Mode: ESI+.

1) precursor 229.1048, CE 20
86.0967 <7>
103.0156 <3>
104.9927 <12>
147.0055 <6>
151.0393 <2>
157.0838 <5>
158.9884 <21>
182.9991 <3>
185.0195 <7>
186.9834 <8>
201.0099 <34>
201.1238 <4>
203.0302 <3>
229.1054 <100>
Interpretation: Fragments with one fitting formula: 86.0967 C5H12N+. Commonly read as 86.0967 (leucine or isoleucine immonium), though other structures fit.

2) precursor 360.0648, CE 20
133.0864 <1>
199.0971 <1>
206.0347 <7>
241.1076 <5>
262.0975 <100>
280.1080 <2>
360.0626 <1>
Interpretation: Formula candidates: C16H14N3O5S+ (score 0.10, explains 82%).

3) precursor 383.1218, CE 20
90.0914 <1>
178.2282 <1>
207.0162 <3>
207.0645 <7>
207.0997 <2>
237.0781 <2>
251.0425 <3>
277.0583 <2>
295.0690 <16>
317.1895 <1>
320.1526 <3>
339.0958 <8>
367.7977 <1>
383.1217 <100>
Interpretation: Fragments with one fitting formula: 90.0914 C4H12NO+.

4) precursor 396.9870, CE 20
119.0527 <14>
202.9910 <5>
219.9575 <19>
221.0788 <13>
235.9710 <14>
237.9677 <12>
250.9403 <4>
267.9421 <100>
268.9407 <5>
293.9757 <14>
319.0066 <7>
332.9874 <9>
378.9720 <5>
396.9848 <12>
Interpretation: Reads as inorganic or metal-containing ion. Estimated probability 0.80.

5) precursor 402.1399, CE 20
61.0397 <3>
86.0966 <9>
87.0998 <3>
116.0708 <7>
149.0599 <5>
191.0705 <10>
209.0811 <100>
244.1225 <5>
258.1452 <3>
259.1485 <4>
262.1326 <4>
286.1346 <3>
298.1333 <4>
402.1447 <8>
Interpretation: Likely formula C17H20O10 ([M+NH4]+, ion C17H24NO10+). Estimated probability 0.90.
Peak assignments: 402.1447 precursor; 209.0811 C11H13O4+ (loss of C6H11NO6); 191.0705 C11H11O3+; 149.0599 C9H9O2+

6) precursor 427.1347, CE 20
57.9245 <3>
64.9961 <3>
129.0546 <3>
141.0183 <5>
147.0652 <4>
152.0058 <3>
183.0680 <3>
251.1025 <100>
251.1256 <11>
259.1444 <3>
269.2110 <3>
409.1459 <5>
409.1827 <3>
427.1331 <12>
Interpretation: Likely formula C18H22N2O10 ([M+H]+, ion C18H23N2O10+). This scan alone may not settle the call. Estimated probability 0.91.
Peak assignments: 427.1331 precursor; 251.1025 C12H15N2O4+ (loss of C6H8O6); 141.0183 C6H5O4+

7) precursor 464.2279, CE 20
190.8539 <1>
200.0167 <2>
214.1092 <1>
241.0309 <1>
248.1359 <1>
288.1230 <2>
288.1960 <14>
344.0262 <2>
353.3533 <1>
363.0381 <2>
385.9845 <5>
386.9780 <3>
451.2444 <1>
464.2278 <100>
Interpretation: The ion is C24H34NO8+. This scan alone may not settle the call. Estimated probability 0.91.
Peak assignments: 464.2278 precursor; 288.1960 C18H26NO2+ (loss of C6H8O6); 288.1230 C16H18NO4+ (loss of C8H16O4)

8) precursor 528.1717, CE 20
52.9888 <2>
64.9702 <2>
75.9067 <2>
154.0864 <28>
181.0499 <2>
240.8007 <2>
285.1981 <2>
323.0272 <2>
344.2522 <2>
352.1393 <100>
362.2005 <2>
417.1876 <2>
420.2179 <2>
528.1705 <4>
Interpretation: Losses from the precursor: C6H8O6 to 352.1393. Fragments with one fitting formula: 154.0864 C8H12NO2+.

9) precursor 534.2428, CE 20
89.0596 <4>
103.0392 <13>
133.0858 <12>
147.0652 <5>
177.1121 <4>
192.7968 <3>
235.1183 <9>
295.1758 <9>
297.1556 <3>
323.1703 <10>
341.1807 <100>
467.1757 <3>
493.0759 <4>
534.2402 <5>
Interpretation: Fragments with one fitting formula: 133.0858 C6H13O3+, 103.0392 C4H7O3+.

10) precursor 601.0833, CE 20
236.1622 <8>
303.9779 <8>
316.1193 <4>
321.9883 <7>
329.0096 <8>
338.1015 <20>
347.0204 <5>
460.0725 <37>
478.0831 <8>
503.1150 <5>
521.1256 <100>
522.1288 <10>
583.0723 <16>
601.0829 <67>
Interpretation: Losses from the precursor: H2O to 583.0723, SO3 to 521.1256. Formula candidates: C19H27N2O16P2+ (score 0.08, explains 92%).

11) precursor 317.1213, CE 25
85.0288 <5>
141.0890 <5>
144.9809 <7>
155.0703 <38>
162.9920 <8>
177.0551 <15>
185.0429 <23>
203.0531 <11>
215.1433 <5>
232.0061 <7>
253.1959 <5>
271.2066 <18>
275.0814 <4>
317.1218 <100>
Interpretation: Likely formula C12H22O8 ([M+Na]+, ion C12H22NaO8+). Estimated probability 0.72.
Peak assignments: 317.1218 precursor; 203.0531 C6H12NaO6+ (loss of C6H10O2); 185.0429 C6H10NaO5+ (loss of C6H12O3); 177.0551 C10H9O3+ (loss of C2H13NaO5); 155.0703 C8H11O3+ (loss of C4H11NaO5); 141.0890 C6H14NaO2+ (loss of C6H8O6); 85.0288 C4H5O2+

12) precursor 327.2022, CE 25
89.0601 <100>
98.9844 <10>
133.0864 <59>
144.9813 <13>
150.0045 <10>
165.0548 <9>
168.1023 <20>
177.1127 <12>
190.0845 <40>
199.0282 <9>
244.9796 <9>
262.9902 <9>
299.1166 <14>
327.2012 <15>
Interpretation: [M+H]+ of C14H30O8; best candidate, uncertain: heptaethylene glycol, OCCOCCOCCOCCOCCOCCOCCO. Estimated probability 0.62.
Peak assignments: 327.2012 precursor; 177.1127 C8H17O4+ (loss of C6H14O4); 165.0548 C9H9O3+ (loss of C5H22O5); 133.0864 C6H13O3+ (loss of C8H18O5); 89.0601 C4H9O2+
Chance of each structure for C14H30O8 [M+H]+: heptaethylene glycol, OCCOCCOCCOCCOCCOCCOCCO: 0.62; not listed: 0.38

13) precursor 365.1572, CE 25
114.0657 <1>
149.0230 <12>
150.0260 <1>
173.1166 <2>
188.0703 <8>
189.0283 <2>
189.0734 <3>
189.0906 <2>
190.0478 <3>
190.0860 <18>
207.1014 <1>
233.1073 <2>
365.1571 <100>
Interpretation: Best ion formula, uncertain: C14H30KO8+. Another ion of the same compound would help confirm this.

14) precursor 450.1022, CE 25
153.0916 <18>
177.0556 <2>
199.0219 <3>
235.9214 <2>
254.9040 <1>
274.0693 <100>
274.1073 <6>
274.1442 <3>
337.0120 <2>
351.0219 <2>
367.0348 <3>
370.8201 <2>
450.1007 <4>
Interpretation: Losses from the precursor: C6H8O6 to 274.0693. Fragments with one fitting formula: 153.0916 C9H13O2+. Formula candidates: C19H25NNaO6S2+ (score 0.10, explains 80%).

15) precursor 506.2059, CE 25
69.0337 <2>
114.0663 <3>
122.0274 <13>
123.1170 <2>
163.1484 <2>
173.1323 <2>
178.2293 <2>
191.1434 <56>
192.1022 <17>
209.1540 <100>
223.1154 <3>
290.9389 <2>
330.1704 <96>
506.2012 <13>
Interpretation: Formula candidates: C22H36NO10S+ (score 0.36, explains 78%).

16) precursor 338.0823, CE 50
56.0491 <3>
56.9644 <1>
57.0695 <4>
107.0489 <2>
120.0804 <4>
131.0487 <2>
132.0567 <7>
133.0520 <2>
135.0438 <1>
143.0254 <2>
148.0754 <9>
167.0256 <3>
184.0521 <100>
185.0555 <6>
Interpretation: Best ion formula, uncertain: C13H21ClNO5S+. Estimated probability 0.51.
Peak assignments: 184.0521 C9H11ClNO+ (loss of C4H10O4S); 148.0754 C9H10NO+ (loss of C4H11ClO4S); 132.0567 C6H11ClN+; 57.0695 C4H9+

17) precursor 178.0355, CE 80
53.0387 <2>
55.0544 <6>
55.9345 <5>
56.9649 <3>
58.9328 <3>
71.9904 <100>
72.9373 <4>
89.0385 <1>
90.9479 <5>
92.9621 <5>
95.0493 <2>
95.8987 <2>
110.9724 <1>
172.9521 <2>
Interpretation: [M+H]+ of C6H11NOS2, probably sulforaphane, C[S+]([O-])CCCCN=C=S. Class: Sulfoxides. Estimated probability 0.87.
Peak assignments: 71.9904 C2H2NS+ (loss of C4H10OS); 55.0544 C4H7+ (loss of C2H5NOS2)
Chance of each structure for C6H11NOS2 [M+H]+: sulforaphane, C[S+]([O-])CCCCN=C=S: 0.87; not listed: 0.13

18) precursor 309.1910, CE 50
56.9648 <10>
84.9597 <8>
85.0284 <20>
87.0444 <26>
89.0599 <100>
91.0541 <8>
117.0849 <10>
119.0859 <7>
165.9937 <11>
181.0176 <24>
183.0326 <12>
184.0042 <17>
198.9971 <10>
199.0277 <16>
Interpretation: Likely formula C14H28O7 ([M+H]+, ion C14H29O7+). Estimated probability 0.74.
Peak assignments: 119.0859 C9H11+ (loss of C5H18O7); 91.0541 C7H7+; 89.0599 C4H9O2+; 87.0444 C4H7O2+; 85.0284 C4H5O2+

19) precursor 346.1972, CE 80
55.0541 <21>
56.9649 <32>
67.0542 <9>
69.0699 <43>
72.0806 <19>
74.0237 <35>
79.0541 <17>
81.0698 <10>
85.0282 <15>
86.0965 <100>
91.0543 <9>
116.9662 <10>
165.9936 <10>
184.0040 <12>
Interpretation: Fragments with one fitting formula: 91.0543 C7H7+, 86.0965 C5H12N+, 85.0282 C4H5O2+, 81.0698 C6H9+, 79.0541 C6H7+, 74.0237 C2H4NO2+, 72.0806 C4H10N+, 69.0699 C5H9+, 67.0542 C5H7+, 55.0541 C4H7+. Commonly read as 86.0965 (leucine or isoleucine immonium), though other structures fit.

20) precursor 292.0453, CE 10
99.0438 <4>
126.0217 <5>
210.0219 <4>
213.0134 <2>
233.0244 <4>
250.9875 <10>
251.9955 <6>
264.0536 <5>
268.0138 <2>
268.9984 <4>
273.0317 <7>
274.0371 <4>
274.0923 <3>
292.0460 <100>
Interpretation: No annotation.

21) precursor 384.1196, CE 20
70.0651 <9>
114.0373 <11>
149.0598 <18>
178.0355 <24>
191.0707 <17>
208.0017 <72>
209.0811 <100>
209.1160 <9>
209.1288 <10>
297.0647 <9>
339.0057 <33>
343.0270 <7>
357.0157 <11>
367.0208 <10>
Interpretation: Fragments with one fitting formula: 70.0651 C4H8N+.

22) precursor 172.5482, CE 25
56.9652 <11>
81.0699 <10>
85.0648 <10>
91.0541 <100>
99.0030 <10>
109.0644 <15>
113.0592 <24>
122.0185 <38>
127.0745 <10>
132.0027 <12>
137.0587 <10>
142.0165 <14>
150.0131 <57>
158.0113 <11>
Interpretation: Not annotated.

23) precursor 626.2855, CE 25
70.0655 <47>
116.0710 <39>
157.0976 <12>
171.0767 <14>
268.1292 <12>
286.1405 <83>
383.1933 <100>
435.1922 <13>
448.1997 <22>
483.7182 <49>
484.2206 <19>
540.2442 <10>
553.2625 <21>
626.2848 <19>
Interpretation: Fragments with one fitting formula: 171.0767 C7H11N2O3+, 157.0976 C7H13N2O2+, 116.0710 C5H10NO2+, 70.0655 C4H8N+. Commonly read as 70.0655 (proline immonium), though other structures fit.

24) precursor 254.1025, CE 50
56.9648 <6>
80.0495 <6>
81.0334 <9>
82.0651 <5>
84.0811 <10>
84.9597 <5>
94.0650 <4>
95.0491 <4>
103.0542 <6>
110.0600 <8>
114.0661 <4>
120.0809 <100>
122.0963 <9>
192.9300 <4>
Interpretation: Likely formula C12H15NO5 ([M+H]+, ion C12H16NO5+). Class: Carboxylic acids and derivatives. Estimated probability 0.90.
Peak assignments: 122.0963 C8H12N+ (loss of C4H4O5); 120.0809 C8H10N+ (loss of C4H6O5); 110.0600 C6H8NO+ (loss of C6H8O4); 103.0542 C8H7+ (loss of C4H9NO5); 95.0491 C6H7O+ (loss of C6H9NO4); 94.0650 C6H8N+ (loss of C6H8O5); 84.0811 C5H10N+ (loss of C7H6O5); 82.0651 C5H8N+ (loss of C7H8O5); 81.0334 C5H5O+ (loss of C7H11NO4); 80.0495 C5H6N+ (loss of C7H10O5)
Chance of each structure for C12H15NO5 [M+H]+: O=C(NC(Cc1ccccc1)C(=O)O)C(O)CO (in silico): 0.11; not listed: 0.89

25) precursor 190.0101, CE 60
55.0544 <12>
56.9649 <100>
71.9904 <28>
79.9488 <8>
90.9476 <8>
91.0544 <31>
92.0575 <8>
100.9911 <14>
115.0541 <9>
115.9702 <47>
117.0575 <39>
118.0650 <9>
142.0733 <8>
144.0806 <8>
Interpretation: No annotation.

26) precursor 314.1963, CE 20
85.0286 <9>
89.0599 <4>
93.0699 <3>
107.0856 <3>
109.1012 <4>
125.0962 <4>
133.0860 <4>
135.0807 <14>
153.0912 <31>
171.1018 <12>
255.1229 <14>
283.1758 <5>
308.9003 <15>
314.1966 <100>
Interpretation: Best ion formula, uncertain: C16H28NO5+. The call may need more than this one scan. Estimated probability 0.66.
Peak assignments: 314.1966 precursor; 255.1229 C13H19O5+ (loss of C3H9N); 171.1018 C9H15O3+ (loss of C7H13NO2); 153.0912 C9H13O2+ (loss of C7H15NO3); 135.0807 C9H11O+ (loss of C7H17NO4); 133.0860 C6H13O3+ (loss of C10H15NO2); 125.0962 C8H13O+ (loss of C8H15NO4); 109.1012 C8H13+; 107.0856 C8H11+; 93.0699 C7H9+; 89.0599 C4H9O2+; 85.0286 C4H5O2+

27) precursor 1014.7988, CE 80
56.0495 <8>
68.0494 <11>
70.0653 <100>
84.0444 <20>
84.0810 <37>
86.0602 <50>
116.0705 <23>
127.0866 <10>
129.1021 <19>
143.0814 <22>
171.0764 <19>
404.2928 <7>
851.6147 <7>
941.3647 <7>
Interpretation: Fragments with one fitting formula: 171.0764 C7H11N2O3+, 143.0814 C6H11N2O2+, 129.1021 C6H13N2O+, 127.0866 C6H11N2O+, 116.0705 C5H10NO2+, 86.0602 C4H8NO+, 84.0810 C5H10N+, 84.0444 C4H6NO+, 70.0653 C4H8N+, 68.0494 C4H6N+, 56.0495 C3H6N+. Commonly read as 84.0810 (lysine or pipecolate immonium), 84.0444 (glutamate or glutamine fragment), 70.0653 (proline immonium), though other structures fit.

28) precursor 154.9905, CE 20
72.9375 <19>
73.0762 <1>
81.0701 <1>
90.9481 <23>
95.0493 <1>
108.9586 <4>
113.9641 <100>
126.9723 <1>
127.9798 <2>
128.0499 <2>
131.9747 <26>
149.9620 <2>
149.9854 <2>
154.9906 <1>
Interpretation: Reads as inorganic or metal-containing ion. Estimated probability 0.80.

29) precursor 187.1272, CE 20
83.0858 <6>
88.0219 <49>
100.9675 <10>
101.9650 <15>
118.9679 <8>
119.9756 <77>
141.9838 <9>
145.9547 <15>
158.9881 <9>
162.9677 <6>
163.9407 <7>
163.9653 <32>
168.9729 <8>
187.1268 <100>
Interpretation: Best ion formula, uncertain: C9H19N2S+. The call may need more than this one scan.

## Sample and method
Species named by the depositors: Homo sapiens
Study: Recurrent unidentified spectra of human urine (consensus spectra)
